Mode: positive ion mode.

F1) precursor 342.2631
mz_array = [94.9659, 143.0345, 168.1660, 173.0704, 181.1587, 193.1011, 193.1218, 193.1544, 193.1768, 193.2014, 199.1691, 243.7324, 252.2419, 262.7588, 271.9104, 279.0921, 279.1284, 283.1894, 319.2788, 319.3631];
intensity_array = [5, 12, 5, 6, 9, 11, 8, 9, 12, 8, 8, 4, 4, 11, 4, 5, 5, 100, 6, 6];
ion = ["", "C6H7O4+", "", "", "C12H21O+", "", "", "", "", "", "C12H23O2+", "", "", "", "", "", "", "C16H27O4+ (C3H9N lost)", "", ""]
Result: Ion formula probably C19H36NO4+. Eluted at 546 s.

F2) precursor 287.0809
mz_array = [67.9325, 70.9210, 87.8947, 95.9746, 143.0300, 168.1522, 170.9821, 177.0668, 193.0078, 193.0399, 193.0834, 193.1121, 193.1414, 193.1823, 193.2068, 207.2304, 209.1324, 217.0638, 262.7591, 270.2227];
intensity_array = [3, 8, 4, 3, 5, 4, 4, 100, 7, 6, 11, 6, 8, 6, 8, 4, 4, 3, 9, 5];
ion = ["", "", "", "", "", "", "", "C7H14O3P+", "", "", "", "", "", "", "", "", "", "", "", ""]
Result: Ion formula probably C9H21O6P2+. A better scan would help confirm this. Eluted at 597 s.
Possible structures for C9H20O6P2 [M+H]+ (probability): CCC1(COP(C)(=O)OC)COP(C)(=O)OC1, p=29%; something else, p=71%

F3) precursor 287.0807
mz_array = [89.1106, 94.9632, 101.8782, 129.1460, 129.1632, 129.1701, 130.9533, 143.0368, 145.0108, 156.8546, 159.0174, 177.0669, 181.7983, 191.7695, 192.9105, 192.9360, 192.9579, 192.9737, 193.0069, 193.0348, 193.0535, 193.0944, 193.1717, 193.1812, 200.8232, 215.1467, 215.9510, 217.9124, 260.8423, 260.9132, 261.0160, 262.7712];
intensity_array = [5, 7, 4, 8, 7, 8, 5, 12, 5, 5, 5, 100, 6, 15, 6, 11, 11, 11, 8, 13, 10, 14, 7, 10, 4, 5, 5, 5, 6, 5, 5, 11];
ion = ["", "", "", "", "C9H21+", "", "", "", "", "", "", "C7H14O3P+", "", "", "", "", "", "", "", "", "", "", "", "", "", "", "", "", "", "", "", ""]
Result: Ion formula probably C9H21O6P2+. Eluted at 694 s.
Possible structures for C9H20O6P2 [M+H]+ (probability): CCC1(COP(C)(=O)OC)COP(C)(=O)OC1, p=38%; something else, p=62%

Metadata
Species: Homo sapiens
Mass spectrometer: LTQ Orbitrap
Sample: treatment: bilberry (Vaccinium myrtillus) supplement; method: positive ionization, DDA, LTQ Orbitrap; time: 24 h; material: urine
Dataset: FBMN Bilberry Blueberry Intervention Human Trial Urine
